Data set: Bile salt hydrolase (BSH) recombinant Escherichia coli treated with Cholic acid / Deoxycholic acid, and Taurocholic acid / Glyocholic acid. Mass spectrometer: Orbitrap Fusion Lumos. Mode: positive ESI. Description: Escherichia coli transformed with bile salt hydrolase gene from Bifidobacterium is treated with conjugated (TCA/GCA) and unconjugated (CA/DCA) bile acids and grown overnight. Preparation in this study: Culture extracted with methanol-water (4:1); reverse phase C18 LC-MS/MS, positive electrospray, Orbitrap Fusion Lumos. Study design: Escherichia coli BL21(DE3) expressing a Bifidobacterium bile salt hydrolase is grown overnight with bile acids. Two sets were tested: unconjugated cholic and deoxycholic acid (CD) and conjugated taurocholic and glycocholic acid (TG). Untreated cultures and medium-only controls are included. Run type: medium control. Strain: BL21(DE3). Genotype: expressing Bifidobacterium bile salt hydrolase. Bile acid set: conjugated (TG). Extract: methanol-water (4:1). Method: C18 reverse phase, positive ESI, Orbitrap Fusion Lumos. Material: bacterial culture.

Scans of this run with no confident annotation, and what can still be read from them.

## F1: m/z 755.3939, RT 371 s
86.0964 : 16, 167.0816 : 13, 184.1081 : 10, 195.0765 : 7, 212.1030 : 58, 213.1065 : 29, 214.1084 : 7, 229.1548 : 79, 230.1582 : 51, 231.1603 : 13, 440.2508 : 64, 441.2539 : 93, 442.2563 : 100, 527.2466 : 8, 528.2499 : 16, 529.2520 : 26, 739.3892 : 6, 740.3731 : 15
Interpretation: Peaks explained: 528.2499 C19H38N5O12+, 442.2563 C22H32N7O3+, 440.2508 C20H34N5O6+, 229.1548 C11H21N2O3+, 212.1030 C9H14N3O3+, 86.0964 C5H12N+. Likely formula C33H54N8O12 ([M+H]+, ion C33H55N8O12+). Confidence 0.84.

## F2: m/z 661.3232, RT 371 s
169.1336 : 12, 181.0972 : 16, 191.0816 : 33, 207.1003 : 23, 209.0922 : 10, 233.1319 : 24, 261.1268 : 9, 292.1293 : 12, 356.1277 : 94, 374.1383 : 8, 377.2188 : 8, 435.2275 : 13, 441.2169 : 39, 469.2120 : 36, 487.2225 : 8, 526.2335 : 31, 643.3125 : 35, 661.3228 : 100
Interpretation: Losses from the precursor: H2O to 643.3125. Small ions: 169.1336 C9H17N2O+. Ranked ion formulas (unconfirmed): C36H45N4O8+ 0.15. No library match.

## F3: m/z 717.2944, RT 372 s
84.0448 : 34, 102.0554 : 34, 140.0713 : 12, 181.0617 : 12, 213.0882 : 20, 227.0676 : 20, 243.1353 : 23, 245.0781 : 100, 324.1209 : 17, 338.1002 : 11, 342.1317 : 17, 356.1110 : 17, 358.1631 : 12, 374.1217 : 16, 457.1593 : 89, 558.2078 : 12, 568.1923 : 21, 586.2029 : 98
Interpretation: Likely formula C29H44N6O15 ([M+H]+, ion C29H45N6O15+). Confidence 0.87.

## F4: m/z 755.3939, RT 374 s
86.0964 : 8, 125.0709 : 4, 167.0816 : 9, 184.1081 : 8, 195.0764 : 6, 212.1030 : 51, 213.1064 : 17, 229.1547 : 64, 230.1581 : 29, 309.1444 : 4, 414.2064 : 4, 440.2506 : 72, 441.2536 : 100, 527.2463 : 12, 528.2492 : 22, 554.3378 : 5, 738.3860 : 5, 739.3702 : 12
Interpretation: Likely formula C33H54N8O12 ([M+H]+, ion C33H55N8O12+). Confidence 0.88.

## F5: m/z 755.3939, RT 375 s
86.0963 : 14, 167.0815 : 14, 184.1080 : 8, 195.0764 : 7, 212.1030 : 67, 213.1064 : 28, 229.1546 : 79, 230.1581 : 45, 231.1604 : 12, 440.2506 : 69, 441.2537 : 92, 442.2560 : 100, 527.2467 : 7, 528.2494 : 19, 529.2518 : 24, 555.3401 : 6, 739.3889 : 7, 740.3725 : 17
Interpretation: Best ion formula, uncertain: C33H55N8O12+. Confidence 0.56.

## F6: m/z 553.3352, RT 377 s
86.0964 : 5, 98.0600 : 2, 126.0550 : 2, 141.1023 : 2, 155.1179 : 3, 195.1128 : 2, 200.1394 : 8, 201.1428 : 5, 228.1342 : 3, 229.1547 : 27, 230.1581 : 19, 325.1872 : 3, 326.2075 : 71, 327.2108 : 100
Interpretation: Fragments: 326.2075 C16H28N3O4+, 229.1547 C11H21N2O3+, 200.1394 C9H18N3O2+, 86.0964 C5H12N+. Tentatively CCC(C)C(NC(=O)C(N)CC(N)=O)C(=O)N1CCCC1C(=O)N1CCCC1C(=O)NC(CC(C)C)C(=O)O or a related isomer (C26H44N6O7, [M+H]+). Confidence 0.53.
Structure candidates for C26H44N6O7 [M+H]+, most likely first: CCC(C)C(NC(=O)C(N)CC(N)=O)C(=O)N1CCCC1C(=O)N1CCCC1C(=O)NC(CC(C)C)C(=O)O (0.30); CCC(C)C(NC(=O)C1CCCN1C(=O)C1CCCN1C(=O)C(NC(=O)C(N)CC(N)=O)C(C)CC)C(=O)O (in silico) (0.10); none of these (0.60)

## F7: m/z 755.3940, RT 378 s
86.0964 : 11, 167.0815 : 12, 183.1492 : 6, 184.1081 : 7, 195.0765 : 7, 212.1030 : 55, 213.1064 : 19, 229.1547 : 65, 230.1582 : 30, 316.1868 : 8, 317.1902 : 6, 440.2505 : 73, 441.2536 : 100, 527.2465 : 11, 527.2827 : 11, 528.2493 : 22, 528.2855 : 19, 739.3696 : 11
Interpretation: Main product ions: 527.2465 C22H35N6O9+, 440.2505 C20H34N5O6+, 229.1547 C11H21N2O3+, 212.1030 C9H14N3O3+, 167.0815 C8H11N2O2+, 86.0964 C5H12N+. Likely formula C33H54N8O12 ([M+H]+, ion C33H55N8O12+). Confidence 0.87.

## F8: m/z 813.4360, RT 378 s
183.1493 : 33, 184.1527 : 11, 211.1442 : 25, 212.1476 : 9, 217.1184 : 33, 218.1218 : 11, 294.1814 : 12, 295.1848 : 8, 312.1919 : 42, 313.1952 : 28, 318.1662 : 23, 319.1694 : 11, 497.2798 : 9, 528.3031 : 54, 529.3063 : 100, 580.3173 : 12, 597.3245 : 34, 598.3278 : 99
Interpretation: Likely formula C36H60N8O13 ([M+H]+, ion C36H61N8O13+). This scan alone may not settle the call. Confidence 0.88.

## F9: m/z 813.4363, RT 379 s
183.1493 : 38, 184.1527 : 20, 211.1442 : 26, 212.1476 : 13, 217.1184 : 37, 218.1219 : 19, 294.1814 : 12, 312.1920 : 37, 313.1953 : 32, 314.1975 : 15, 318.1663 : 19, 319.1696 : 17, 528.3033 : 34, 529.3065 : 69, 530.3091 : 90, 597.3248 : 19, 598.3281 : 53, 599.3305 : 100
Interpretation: Likely formula C36H60N8O13 ([M+H]+, ion C36H61N8O13+). This scan alone may not settle the call. Confidence 0.88.

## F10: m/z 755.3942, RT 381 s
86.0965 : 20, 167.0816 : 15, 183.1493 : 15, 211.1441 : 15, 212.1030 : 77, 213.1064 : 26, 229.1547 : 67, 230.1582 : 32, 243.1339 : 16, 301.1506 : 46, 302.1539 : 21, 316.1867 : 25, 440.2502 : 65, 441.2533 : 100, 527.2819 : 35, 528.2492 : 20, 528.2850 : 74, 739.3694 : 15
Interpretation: Likely formula C33H54N8O12 ([M+H]+, ion C33H55N8O12+). This scan alone may not settle the call. Confidence 0.82.

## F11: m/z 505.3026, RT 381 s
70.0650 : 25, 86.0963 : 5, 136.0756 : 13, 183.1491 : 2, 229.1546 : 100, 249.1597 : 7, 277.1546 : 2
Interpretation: Fragment formulas: 249.1597 C14H21N2O2+, 229.1546 C11H21N2O3+, 136.0756 C8H10NO+, 86.0963 C5H12N+, 70.0650 C4H8N+. Tentatively CCC(C)C(NC(=O)C1CCCN1C(=O)C(NC(=O)C(N)Cc1ccc(O)cc1)C(C)CC)C(=O)O or a related isomer (C26H40N4O6, [M+H]+). Confidence 0.53.

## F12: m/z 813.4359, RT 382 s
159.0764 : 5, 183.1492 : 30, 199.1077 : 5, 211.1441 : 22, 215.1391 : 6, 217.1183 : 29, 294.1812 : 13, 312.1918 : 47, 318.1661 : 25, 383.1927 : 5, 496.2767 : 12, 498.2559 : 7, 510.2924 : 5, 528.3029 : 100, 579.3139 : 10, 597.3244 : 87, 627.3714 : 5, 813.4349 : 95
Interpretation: Likely formula C36H60N8O13 ([M+H]+, ion C36H61N8O13+). Confidence 0.84.

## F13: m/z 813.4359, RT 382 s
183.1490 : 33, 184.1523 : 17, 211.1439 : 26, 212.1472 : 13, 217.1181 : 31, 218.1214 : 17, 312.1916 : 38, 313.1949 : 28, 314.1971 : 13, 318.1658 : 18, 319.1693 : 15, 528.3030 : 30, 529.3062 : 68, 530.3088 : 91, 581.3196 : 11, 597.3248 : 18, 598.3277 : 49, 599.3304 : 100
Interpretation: Likely formula C36H60N8O13 ([M+H]+, ion C36H61N8O13+). This scan alone may not settle the call. Confidence 0.78.

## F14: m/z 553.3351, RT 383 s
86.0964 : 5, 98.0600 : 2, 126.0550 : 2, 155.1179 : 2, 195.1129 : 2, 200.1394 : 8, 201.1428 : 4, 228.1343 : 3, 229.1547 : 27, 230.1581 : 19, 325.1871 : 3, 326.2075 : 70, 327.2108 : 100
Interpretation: Peaks explained: 326.2075 C16H28N3O4+, 229.1547 C11H21N2O3+, 200.1394 C9H18N3O2+, 86.0964 C5H12N+. Tentatively CCC(C)C(NC(=O)C(N)CC(N)=O)C(=O)N1CCCC1C(=O)N1CCCC1C(=O)NC(CC(C)C)C(=O)O or a related isomer (C26H44N6O7, [M+H]+). Class: Polypeptides. Confidence 0.53.
Structure candidates for C26H44N6O7 [M+H]+, most likely first: CCC(C)C(NC(=O)C(N)CC(N)=O)C(=O)N1CCCC1C(=O)N1CCCC1C(=O)NC(CC(C)C)C(=O)O (0.30); CCC(C)C(NC(=O)C1CCCN1C(=O)C1CCCN1C(=O)C(NC(=O)C(N)CC(N)=O)C(C)CC)C(=O)O (in silico) (0.10); none of these (0.60)

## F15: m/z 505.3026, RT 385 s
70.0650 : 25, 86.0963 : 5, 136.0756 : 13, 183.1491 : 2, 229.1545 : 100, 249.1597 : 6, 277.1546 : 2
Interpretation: Fragments: 249.1597 C14H21N2O2+, 229.1545 C11H21N2O3+, 136.0756 C8H10NO+, 70.0650 C4H8N+. Tentatively CCC(C)C(NC(=O)C1CCCN1C(=O)C(NC(=O)C(N)Cc1ccc(O)cc1)C(C)CC)C(=O)O or a related isomer (C26H40N4O6, [M+H]+). Confidence 0.53.
